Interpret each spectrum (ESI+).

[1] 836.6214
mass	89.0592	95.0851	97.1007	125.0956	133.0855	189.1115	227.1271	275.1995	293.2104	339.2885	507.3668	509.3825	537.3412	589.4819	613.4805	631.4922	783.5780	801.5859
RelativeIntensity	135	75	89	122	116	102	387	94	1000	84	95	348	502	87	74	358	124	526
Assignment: By mass alone: 133.0855 C6H13O3+, 125.0956 C8H13O+, 97.1007 C7H13+, 95.0851 C7H11+, 89.0592 C4H9O2+. No formula scored well. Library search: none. The spectrum may be mixed. RT = 288 s Energy setting: 35.

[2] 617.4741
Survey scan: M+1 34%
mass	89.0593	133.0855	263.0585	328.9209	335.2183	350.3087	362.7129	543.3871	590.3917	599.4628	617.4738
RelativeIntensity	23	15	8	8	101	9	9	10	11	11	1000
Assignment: Ion formula probably C36H66NaO6+. RT = 281 s Energy setting: 35.
Peak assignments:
  335.2183 C18H32NaO4+
  599.4628 C36H64NaO5+
  617.4738 precursor

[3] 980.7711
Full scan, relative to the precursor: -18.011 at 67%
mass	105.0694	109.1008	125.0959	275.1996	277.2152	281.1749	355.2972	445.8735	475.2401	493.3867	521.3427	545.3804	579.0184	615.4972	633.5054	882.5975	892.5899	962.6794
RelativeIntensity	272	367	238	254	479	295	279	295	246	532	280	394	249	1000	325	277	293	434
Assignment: By mass alone: 125.0959 C8H13O+, 109.1008 C8H13+, 105.0694 C8H9+. No formula scored well. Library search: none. RT = 288 s Energy setting: 35.

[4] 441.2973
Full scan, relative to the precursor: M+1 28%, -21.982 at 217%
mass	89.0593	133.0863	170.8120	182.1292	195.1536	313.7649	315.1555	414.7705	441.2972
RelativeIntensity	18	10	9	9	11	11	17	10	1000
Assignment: Ion formula probably C26H42NaO4+. Likely class: Benzene and substituted derivatives. This scan alone may not settle the call. RT = 282 s Energy setting: 35.
Possible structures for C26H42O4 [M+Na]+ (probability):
  Diisononyl phthalate, CC(C)CCCCCCOC(=O)c1ccccc1C(=O)OCCCCCCC(C)C 30%
  Bis(3,5,5-trimethylhexyl) phthalate, CC(CCOC(=O)c1ccccc1C(=O)OCCC(C)CC(C)(C)C)CC(C)(C)C 3%
  something else 67%
Peak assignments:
  315.1555 C17H24NaO4+
  441.2972 precursor

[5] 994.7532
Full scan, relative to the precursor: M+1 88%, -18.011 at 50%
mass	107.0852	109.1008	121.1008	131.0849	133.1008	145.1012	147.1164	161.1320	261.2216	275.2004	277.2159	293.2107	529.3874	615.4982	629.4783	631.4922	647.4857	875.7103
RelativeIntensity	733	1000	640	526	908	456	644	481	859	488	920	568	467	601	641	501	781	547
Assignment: By mass alone: 161.1320 C12H17+, 147.1164 C11H15+, 145.1012 C11H13+, 133.1008 C10H13+, 131.0849 C10H11+, 121.1008 C9H13+, 109.1008 C8H13+, 107.0852 C8H11+. No formula scored well. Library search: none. RT = 289 s Energy setting: 35.

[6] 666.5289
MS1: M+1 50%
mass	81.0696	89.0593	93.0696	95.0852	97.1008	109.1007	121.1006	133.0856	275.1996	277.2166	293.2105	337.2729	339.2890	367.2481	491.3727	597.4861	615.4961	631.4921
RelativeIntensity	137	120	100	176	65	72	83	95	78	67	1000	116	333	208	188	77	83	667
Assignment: Ion C39H72NO7+, likely [M+NH4]+ of C39H68O7; structure open. RT = 281 s Energy setting: 35.
Peak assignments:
  81.0696 C6H9+
  93.0696 C7H9+
  95.0852 C7H11+
  97.1008 C7H13+
  109.1007 C8H13+
  121.1006 C9H13+
  275.1996 C18H27O2+
  293.2105 C18H29O3+
  337.2729 C21H37O3+
  339.2890 C21H39O3+
  367.2481 C21H35O5+
  491.3727 C30H51O5+
  631.4921 C39H67O6+

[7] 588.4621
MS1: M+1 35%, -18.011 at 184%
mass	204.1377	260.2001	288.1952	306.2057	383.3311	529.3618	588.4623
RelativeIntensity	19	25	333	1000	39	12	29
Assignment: Ion formula probably C36H62NO5+. RT = 289 s Energy setting: 35.
Peak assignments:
  288.1952 C18H26NO2+
  306.2057 C18H28NO3+
  588.4623 precursor

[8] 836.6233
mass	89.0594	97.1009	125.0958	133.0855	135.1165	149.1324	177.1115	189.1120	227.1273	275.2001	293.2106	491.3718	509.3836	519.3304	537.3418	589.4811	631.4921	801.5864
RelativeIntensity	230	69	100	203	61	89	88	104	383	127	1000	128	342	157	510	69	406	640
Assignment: Losses from the precursor: H2O + NH3 to 801.5864. By mass alone: 149.1324 C11H17+, 135.1165 C10H15+, 133.0855 C6H13O3+, 125.0958 C8H13O+, 97.1009 C7H13+, 89.0594 C4H9O2+. Commonly read as 133.0855 (polyethylene glycol unit), 89.0594 (polyethylene glycol unit), though other structures fit. No formula scored well. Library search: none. The spectrum may be mixed. RT = 285 s Energy setting: 35.

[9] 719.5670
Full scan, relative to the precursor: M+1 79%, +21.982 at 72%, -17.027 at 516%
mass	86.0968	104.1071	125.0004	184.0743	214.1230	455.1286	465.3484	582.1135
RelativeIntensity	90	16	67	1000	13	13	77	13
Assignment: Ion C39H80N2O7P+, likely [M+H]+ of C39H79N2O7P; structure open. RT = 289 s Energy setting: 35.
Peak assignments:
  86.0968 C5H12N+
  184.0743 C12H10NO+

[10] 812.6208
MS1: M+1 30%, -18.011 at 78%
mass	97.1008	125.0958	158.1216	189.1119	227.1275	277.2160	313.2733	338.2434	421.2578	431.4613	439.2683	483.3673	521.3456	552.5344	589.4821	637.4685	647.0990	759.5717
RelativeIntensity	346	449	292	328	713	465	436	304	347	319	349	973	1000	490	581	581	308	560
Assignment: Ion formula probably C46H86NO10+. This scan alone may not settle the call. RT = 282 s Energy setting: 35.
Peak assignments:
  97.1008 C7H13+
  125.0958 C8H13O+
  189.1119 C9H17O4+
  227.1275 C12H19O4+
  277.2160 C18H29O2+
  313.2733 C19H37O3+
  338.2434 C20H34O4+•
  421.2578 C24H37O6+
  431.4613 C31H59+
  439.2683 C24H39O7+
  483.3673 C28H51O6+
  552.5344 C35H70NO3+
  589.4821 C37H65O5+
  759.5717 C46H79O8+

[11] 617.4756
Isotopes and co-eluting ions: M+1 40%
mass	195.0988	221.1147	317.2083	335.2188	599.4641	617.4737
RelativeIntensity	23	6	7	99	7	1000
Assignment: Ion formula probably C36H66NaO6+. RT = 284 s Energy setting: 35.
Peak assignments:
  195.0988 C9H16NaO3+
  221.1147 C11H18NaO3+
  317.2083 C18H30NaO3+
  335.2188 C18H32NaO4+
  599.4641 C36H64NaO5+
  617.4737 precursor

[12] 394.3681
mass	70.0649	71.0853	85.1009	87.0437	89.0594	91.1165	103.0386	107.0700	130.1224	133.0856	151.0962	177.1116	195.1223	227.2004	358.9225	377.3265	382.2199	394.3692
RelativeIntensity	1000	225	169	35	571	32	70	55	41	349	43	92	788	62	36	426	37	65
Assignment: By mass alone: 133.0856 C6H13O3+, 107.0700 C4H11O3+, 103.0386 C4H7O3+, 89.0594 C4H9O2+, 85.1009 C6H13+, 71.0853 C5H11+, 70.0649 C4H8N+. Commonly read as 133.0856 (polyethylene glycol unit), 89.0594 (polyethylene glycol unit), 70.0649 (proline immonium), though other structures fit. No formula scored well. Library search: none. The spectrum may be mixed. RT = 288 s Energy setting: 35.

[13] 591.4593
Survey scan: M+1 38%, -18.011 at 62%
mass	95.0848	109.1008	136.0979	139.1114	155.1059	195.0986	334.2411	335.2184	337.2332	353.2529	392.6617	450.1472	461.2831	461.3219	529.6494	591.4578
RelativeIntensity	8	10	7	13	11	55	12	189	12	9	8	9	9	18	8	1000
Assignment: Ion formula probably C34H64NaO6+. RT = 286 s Energy setting: 35.
Peak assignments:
  95.0848 C7H11+
  109.1008 C8H13+
  139.1114 C9H15O+
  155.1059 C9H15O2+
  195.0986 C9H16NaO3+
  335.2184 C18H32NaO4+
  337.2332 C18H34NaO4+
  461.3219 C26H46NaO5+
  591.4578 precursor

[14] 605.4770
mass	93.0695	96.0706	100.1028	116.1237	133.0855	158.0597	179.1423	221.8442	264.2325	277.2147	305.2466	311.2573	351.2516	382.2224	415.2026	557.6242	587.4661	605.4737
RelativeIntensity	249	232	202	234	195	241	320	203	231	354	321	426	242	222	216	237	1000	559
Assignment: Ion formula probably C37H65O6+. This scan alone may not settle the call. RT = 280 s Energy setting: 35.
Peak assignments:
  93.0695 C7H9+
  179.1423 C12H19O+
  277.2147 C18H29O2+
  305.2466 C20H33O2+
  311.2573 C19H35O3+
  351.2516 C21H35O4+
  587.4661 C37H63O5+
  605.4737 precursor

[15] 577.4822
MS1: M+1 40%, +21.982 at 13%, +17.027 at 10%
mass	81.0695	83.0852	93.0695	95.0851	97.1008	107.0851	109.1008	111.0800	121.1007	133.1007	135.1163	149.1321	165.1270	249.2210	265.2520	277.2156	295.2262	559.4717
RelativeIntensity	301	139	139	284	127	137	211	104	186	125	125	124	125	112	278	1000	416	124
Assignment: The ion is C36H65O5+. This scan alone may not settle the call. RT = 288 s Energy setting: 35.
Peak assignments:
  81.0695 C6H9+
  83.0852 C6H11+
  93.0695 C7H9+
  95.0851 C7H11+
  97.1008 C7H13+
  107.0851 C8H11+
  109.1008 C8H13+
  111.0800 C7H11O+
  121.1007 C9H13+
  133.1007 C10H13+
  135.1163 C10H15+
  149.1321 C11H17+
  165.1270 C11H17O+
  249.2210 C17H29O+
  265.2520 C18H33O+
  277.2156 C18H29O2+
  295.2262 C18H31O3+
  559.4717 C36H63O4+

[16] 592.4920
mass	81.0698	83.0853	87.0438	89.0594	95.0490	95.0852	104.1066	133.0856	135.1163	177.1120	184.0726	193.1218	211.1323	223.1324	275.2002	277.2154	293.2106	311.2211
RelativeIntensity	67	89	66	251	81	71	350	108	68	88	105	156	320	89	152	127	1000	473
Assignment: Ion formula probably C36H66NO5+. The spectrum may be mixed. RT = 281 s Energy setting: 35.
Peak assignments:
  81.0698 C6H9+
  83.0853 C6H11+
  87.0438 C4H7O2+
  95.0490 C6H7O+
  95.0852 C7H11+
  135.1163 C10H15+
  184.0726 C9H12O4+•
  193.1218 C12H17O2+
  211.1323 C12H19O3+
  223.1324 C13H19O3+
  275.2002 C18H27O2+
  277.2154 C18H29O2+
  293.2106 C18H29O3+
  311.2211 C18H31O4+

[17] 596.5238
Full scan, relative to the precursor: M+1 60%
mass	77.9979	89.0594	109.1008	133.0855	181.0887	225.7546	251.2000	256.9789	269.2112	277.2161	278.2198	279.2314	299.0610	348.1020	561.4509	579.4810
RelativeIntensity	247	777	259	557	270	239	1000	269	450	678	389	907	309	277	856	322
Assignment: By mass alone: 133.0855 C6H13O3+, 109.1008 C8H13+, 89.0594 C4H9O2+. Commonly read as 133.0855 (polyethylene glycol unit), 89.0594 (polyethylene glycol unit), though other structures fit. No formula scored well. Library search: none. RT = 282 s Energy setting: 35.

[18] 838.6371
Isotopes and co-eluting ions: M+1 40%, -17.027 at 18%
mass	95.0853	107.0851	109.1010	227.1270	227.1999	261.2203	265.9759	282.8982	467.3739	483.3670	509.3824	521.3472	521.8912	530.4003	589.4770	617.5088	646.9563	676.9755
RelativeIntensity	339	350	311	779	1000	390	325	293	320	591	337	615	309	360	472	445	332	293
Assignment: By mass alone: 109.1010 C8H13+, 107.0851 C8H11+, 95.0853 C7H11+. No formula scored well. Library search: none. RT = 283 s Energy setting: 35.

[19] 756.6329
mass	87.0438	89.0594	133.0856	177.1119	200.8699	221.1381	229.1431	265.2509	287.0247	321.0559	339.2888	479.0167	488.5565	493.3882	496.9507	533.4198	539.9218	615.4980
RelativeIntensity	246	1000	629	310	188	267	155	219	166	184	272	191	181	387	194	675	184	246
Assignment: Ion formula probably C44H86NO8+. The spectrum may be mixed. RT = 283 s Energy setting: 35.
Peak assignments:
  87.0438 C4H7O2+
  229.1431 C12H21O4+
  265.2509 C18H33O+
  339.2888 C21H39O3+

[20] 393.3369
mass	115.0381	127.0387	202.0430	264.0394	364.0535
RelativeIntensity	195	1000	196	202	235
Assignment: By mass alone: 127.0387 C6H7O3+, 115.0381 C5H7O3+. No formula scored well. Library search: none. RT = 282 s Energy setting: 35.

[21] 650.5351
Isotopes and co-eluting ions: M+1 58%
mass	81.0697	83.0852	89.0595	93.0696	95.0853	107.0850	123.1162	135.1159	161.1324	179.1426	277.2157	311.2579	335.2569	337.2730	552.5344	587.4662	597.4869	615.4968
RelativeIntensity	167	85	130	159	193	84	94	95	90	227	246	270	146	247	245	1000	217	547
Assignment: Ion formula probably C39H72NO6+. RT = 281 s Energy setting: 35.
Peak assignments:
  81.0697 C6H9+
  83.0852 C6H11+
  93.0696 C7H9+
  95.0853 C7H11+
  107.0850 C8H11+
  123.1162 C9H15+
  135.1159 C10H15+
  161.1324 C12H17+
  179.1426 C12H19O+
  277.2157 C18H29O2+
  311.2579 C19H35O3+
  335.2569 C21H35O3+
  337.2730 C21H37O3+
  552.5344 C35H70NO3+
  587.4662 C37H63O5+
  597.4869 C39H65O4+
  615.4968 C39H67O5+

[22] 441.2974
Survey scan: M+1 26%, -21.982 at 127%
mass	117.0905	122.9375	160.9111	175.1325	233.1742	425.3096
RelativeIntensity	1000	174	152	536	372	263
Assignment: Ion C26H42NaO4+, likely [M+Na]+ of C26H42O4; structure open. This scan alone may not settle the call. RT = 287 s Energy setting: 35.
Possible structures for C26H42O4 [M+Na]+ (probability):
  Diisononyl phthalate, CC(C)CCCCCCOC(=O)c1ccccc1C(=O)OCCCCCCC(C)C 23%
  bis(2,5-dimethylheptyl) benzene-1,2-dicarboxylate, CCC(C)CCC(C)COC(=O)c1ccccc1C(=O)OCC(C)CCC(C)CC 3%
  bis(2-methyloctyl) benzene-1,2-dicarboxylate, CCCCCCC(C)COC(=O)c1ccccc1C(=O)OCC(C)CCCCCC 3%
  something else 71%
Peak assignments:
  117.0905 C6H13O2+
  175.1325 C9H19O3+
  233.1742 C12H25O4+

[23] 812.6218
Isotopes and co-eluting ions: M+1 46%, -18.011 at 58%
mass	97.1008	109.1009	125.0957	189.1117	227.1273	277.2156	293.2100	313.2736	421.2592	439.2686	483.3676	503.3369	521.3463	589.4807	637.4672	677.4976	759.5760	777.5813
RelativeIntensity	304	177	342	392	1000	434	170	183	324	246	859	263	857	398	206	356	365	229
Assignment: Ion formula probably C46H86NO10+. RT = 285 s Energy setting: 35.
Peak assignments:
  97.1008 C7H13+
  109.1009 C8H13+
  125.0957 C8H13O+
  189.1117 C9H17O4+
  227.1273 C12H19O4+
  277.2156 C18H29O2+
  293.2100 C18H29O3+
  313.2736 C19H37O3+
  421.2592 C27H35NO3+•
  439.2686 C24H39O7+
  483.3676 C28H51O6+
  589.4807 C37H65O5+
  637.4672 C37H65O8+
  759.5760 C46H79O8+

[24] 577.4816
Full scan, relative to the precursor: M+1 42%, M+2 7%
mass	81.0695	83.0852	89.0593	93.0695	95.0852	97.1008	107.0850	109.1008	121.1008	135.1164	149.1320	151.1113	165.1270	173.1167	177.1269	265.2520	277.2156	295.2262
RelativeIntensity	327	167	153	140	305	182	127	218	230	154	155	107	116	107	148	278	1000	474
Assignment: The ion is C36H65O5+. This scan alone may not settle the call. RT = 283 s Energy setting: 35.
Peak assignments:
  81.0695 C6H9+
  83.0852 C6H11+
  93.0695 C7H9+
  95.0852 C7H11+
  97.1008 C7H13+
  107.0850 C8H11+
  109.1008 C8H13+
  121.1008 C9H13+
  135.1164 C10H15+
  149.1320 C11H17+
  151.1113 C10H15O+
  165.1270 C11H17O+
  173.1167 C9H17O3+
  177.1269 C12H17O+
  265.2520 C18H33O+
  277.2156 C18H29O2+
  295.2262 C18H31O3+

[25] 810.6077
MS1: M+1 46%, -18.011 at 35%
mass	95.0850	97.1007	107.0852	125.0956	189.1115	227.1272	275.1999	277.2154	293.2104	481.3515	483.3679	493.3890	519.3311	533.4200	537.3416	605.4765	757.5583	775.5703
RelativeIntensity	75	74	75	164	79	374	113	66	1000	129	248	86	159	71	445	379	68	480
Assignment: Losses from the precursor: H2O + NH3 to 775.5703. By mass alone: 125.0956 C8H13O+, 107.0852 C8H11+, 97.1007 C7H13+, 95.0850 C7H11+. No formula scored well. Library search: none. RT = 289 s Energy setting: 35.

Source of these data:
Mass spectrometer: Obitrap ID-X Tribrid
Sample metadata: run type: pooled QC; method: reversed-phase C18, positive ESI, lipidomics; material: Bone
Study: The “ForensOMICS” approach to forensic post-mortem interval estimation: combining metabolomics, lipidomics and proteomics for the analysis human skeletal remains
